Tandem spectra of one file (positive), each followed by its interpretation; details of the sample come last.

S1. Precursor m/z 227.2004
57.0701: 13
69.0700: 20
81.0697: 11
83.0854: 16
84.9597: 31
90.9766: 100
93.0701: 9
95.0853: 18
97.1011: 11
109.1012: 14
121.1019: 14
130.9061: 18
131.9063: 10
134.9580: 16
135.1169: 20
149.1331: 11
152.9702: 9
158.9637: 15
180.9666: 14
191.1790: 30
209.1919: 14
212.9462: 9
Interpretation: Ion formula C14H27O2+; adduct and structure open. A better scan would help confirm this. Much of the strong signal is not assigned to this ion. It comes off at 13.7 min.

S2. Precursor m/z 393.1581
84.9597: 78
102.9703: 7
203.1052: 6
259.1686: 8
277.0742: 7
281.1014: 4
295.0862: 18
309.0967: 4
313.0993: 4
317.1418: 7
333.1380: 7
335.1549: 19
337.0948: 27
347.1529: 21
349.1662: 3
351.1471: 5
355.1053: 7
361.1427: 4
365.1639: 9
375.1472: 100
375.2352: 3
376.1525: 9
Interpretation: Mass differences fit H2O to 375.1472, CH2O2 to 347.1529, C4H8 to 337.0948. Formula: undetermined. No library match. It comes off at 13.7 min.

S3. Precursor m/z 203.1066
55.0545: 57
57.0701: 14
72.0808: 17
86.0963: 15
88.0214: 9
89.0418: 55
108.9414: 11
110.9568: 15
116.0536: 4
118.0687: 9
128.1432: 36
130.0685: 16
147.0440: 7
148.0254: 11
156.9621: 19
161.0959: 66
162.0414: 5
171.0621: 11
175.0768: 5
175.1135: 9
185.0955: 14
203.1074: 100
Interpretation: Mass differences fit H2O to 185.0955, C2H2O to 161.0959, C4H8 to 147.0440. Formula: undetermined. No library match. It comes off at 13.7 min.

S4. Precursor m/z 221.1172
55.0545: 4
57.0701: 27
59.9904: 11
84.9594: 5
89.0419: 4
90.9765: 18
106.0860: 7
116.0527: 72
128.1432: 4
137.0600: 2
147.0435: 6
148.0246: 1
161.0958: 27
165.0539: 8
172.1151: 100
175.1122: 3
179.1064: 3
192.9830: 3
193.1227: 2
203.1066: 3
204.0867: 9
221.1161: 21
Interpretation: Ion formula C13H17O3+; adduct and structure open. May be an in-source fragment. Much of the strong signal is not assigned to this ion. It comes off at 13.7 min.

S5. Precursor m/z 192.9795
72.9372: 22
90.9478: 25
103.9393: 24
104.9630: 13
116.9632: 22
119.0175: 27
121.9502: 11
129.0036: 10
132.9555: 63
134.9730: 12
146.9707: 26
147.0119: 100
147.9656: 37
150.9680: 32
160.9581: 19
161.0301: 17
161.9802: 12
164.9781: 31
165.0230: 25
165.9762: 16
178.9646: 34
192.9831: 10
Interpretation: Likely inorganic or metal-containing ion. Confidence 0.80. It comes off at 13.8 min.

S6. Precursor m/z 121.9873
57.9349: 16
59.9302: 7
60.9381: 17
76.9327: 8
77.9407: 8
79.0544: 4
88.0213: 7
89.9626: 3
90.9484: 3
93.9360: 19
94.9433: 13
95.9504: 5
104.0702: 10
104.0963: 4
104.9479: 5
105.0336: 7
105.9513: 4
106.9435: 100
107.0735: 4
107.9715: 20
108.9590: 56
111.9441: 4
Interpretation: Likely inorganic or metal-containing ion. Confidence 0.80. It comes off at 13.8 min.

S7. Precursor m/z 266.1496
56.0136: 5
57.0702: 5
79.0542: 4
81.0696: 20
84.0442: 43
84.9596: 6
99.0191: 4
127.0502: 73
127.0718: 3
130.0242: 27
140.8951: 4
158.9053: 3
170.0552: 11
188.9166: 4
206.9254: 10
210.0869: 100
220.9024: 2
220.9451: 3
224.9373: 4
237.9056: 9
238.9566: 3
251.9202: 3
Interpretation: Ion C13H20N3O3+, likely [M+H]+ of C13H19N3O3; structure open. Confidence 0.76. It comes off at 13.8 min.
Structure candidates for C13H19N3O3 [M+H]+, most likely first: C=CCn1c(=O)n(CC=C)c(=O)n(C(C)(C)C)c1=O (in silico) 0.10 | 1-butyl-3,5-bis(prop-2-enyl)-1,3,5-triazinane-2,4,6-trione, C=CCn1c(=O)n(CC=C)c(=O)n(CCCC)c1=O 0.04 | something else 0.86
Assigned peaks: 56.0136 C2H2NO+ | 57.0702 C4H9+ | 81.0696 C6H9+ (loss of C7H11N3O3) | 84.0442 C4H6NO+ (loss of C9H14N2O2) | 127.0502 C5H7N2O2+ (loss of C8H13NO) | 130.0242 C3H4N3O3+ (loss of C10H16) | 170.0552 C6H8N3O3+ (loss of C7H12) | 210.0869 C9H12N3O3+ (loss of C4H8)

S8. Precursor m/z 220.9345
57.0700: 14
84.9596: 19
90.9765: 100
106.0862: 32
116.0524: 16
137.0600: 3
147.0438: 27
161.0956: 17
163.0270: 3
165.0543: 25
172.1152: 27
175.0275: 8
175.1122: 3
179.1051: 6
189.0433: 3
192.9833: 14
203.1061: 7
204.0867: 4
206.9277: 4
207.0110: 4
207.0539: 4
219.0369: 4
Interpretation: Formula: undetermined. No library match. It comes off at 13.8 min.

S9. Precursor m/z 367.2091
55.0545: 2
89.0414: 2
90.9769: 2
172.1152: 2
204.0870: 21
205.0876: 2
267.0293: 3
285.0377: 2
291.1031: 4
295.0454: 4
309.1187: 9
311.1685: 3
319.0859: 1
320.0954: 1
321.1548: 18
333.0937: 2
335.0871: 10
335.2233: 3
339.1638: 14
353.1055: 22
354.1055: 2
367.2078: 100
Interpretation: Ion formula C18H32NaO6+; adduct and structure open. Another ion of the same compound would help confirm this. It comes off at 13.8 min.

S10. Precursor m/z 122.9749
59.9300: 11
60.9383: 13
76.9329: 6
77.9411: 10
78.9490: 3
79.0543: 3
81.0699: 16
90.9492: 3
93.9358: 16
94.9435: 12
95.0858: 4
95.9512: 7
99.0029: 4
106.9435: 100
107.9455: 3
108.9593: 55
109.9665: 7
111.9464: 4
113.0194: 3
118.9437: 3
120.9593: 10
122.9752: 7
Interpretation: Likely inorganic or metal-containing ion. Confidence 0.80. It comes off at 13.8 min.

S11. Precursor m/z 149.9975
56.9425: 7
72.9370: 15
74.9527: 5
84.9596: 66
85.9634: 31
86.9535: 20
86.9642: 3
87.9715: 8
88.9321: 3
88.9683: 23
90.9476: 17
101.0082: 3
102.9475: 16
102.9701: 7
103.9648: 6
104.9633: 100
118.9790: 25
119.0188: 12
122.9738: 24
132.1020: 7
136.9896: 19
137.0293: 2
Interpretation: Likely inorganic or metal-containing ion. Confidence 0.80. It comes off at 13.8 min.

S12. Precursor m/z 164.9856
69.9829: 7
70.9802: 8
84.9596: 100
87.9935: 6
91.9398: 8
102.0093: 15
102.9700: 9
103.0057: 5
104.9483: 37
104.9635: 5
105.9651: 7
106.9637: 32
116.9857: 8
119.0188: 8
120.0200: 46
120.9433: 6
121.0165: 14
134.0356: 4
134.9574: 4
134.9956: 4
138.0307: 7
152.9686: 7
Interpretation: Likely inorganic or metal-containing ion. Confidence 0.80. It comes off at 13.8 min.

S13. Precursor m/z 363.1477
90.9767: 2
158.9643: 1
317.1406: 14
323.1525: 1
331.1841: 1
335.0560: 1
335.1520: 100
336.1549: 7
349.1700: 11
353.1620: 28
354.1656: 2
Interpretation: Mass differences fit CO to 335.1520. Candidate ion formulas, none certain: C16H27O7S+, score 0.33. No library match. It comes off at 13.8 min.

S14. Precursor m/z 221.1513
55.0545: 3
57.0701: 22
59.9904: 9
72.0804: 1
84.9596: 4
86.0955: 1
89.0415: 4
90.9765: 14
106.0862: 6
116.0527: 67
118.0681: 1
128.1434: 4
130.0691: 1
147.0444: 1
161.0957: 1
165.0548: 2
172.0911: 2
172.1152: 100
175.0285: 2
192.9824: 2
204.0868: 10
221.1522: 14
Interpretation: Tentative composition C12H22NaO2+. The call may need more than this one scan. Much of the strong signal is not assigned to this ion. It comes off at 13.8 min.

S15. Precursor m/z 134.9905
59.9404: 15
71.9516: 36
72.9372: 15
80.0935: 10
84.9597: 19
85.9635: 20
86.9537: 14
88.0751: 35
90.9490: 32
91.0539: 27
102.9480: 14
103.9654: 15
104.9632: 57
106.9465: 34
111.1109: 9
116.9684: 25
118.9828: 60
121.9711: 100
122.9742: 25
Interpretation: Likely inorganic or metal-containing ion. Confidence 0.80. It comes off at 13.8 min.

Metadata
Sample origin: Mus musculus
MS platform: Q Exactive HF
Material: pancreatic islets
Data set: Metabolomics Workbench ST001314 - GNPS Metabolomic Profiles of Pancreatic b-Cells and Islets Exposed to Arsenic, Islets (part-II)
